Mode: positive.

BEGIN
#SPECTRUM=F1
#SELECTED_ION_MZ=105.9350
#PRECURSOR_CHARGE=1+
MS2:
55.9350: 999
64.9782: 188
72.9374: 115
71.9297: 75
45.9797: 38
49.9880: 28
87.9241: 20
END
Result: Likely inorganic or metal-containing ion. Eluted at 79.8 min.

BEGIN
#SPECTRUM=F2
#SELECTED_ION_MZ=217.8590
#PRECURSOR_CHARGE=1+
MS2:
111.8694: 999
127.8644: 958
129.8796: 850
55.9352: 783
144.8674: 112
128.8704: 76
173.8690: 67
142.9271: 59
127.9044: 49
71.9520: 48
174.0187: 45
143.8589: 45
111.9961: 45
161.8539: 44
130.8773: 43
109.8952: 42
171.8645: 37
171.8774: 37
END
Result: Likely inorganic or metal-containing ion. Eluted at 79.3 min.

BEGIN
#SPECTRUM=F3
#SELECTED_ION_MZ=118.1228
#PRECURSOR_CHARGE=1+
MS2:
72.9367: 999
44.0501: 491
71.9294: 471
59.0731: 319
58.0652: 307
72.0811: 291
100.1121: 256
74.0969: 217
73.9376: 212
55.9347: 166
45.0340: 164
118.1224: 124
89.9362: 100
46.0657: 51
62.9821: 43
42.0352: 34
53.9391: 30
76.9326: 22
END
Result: Composition C6H16NO+; not identified further. Class: Organonitrogen compounds. Eluted at 79.6 min.
Assigned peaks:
- 118.1224 = C6H16NO+ (precursor)
- 100.1121 = C6H14N+
- 74.0969 = C4H12N+
- 72.0811 = C4H10N+
- 58.0652 = C3H8N+
- 46.0657 = C2H8N+
- 45.0340 = C2H5O+
- 44.0501 = C2H6N+

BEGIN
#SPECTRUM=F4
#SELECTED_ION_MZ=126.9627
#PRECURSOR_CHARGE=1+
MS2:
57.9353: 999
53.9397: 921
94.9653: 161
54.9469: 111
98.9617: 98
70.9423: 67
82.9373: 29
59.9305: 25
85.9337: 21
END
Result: Likely inorganic or metal-containing ion. Eluted at 79.5 min.

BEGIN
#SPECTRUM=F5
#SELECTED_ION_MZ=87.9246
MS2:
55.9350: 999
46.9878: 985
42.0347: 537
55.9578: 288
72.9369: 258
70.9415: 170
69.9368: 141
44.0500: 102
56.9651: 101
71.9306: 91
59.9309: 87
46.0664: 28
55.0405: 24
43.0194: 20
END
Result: Likely inorganic or metal-containing ion. Eluted at 79.3 min.

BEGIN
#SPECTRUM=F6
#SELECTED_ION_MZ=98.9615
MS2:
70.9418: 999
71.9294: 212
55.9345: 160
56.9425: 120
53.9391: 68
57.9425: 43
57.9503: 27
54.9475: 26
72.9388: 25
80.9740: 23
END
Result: Likely inorganic or metal-containing ion. Eluted at 79.8 min.

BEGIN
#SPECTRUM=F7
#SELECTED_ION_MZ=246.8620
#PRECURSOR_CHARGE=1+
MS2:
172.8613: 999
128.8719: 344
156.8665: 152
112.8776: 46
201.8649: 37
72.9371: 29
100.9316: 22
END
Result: Likely inorganic or metal-containing ion. Eluted at 79.8 min.

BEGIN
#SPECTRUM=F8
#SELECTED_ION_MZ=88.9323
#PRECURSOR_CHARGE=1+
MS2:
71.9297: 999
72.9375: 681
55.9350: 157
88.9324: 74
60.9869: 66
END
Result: Likely inorganic or metal-containing ion. Eluted at 79.2 min.

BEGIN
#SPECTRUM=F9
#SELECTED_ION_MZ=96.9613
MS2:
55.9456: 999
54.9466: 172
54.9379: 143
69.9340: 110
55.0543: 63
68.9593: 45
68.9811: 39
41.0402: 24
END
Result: Likely inorganic or metal-containing ion. Eluted at 79.7 min.

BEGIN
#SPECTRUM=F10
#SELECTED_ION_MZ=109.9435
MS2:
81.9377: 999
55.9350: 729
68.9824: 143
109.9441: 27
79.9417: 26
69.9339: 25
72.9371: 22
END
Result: Likely inorganic or metal-containing ion. Eluted at 79.4 min.

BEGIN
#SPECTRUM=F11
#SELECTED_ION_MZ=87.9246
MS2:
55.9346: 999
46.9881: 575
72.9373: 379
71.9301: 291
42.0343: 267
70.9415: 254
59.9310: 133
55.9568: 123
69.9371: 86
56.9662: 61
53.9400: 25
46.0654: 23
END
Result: Likely inorganic or metal-containing ion. Eluted at 79.9 min.

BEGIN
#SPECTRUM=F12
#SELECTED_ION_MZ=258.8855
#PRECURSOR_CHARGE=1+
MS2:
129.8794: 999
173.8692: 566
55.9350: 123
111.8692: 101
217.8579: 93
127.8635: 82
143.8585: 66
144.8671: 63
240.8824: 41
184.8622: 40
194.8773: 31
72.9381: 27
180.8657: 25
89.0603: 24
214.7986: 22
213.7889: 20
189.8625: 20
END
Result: Likely inorganic or metal-containing ion. Eluted at 79.5 min.

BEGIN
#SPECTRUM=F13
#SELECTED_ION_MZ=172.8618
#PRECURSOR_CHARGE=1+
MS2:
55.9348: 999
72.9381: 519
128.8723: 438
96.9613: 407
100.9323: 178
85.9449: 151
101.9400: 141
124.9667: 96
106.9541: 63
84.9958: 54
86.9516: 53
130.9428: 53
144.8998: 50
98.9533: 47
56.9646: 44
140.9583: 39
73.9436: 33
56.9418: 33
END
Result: Likely inorganic or metal-containing ion. Eluted at 79.4 min.

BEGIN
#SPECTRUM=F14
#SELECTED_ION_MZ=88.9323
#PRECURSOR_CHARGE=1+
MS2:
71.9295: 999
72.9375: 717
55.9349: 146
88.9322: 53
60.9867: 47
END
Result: Likely inorganic or metal-containing ion. Eluted at 79.8 min.

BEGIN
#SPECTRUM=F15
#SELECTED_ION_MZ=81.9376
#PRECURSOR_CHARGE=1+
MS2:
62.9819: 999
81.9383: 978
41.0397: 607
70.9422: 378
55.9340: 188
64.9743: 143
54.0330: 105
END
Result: No confident match or formula. Eluted at 79.7 min.

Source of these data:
Sample origin: Homo sapiens
Acquired on: 6545 Q-TOF LC/MS
Project: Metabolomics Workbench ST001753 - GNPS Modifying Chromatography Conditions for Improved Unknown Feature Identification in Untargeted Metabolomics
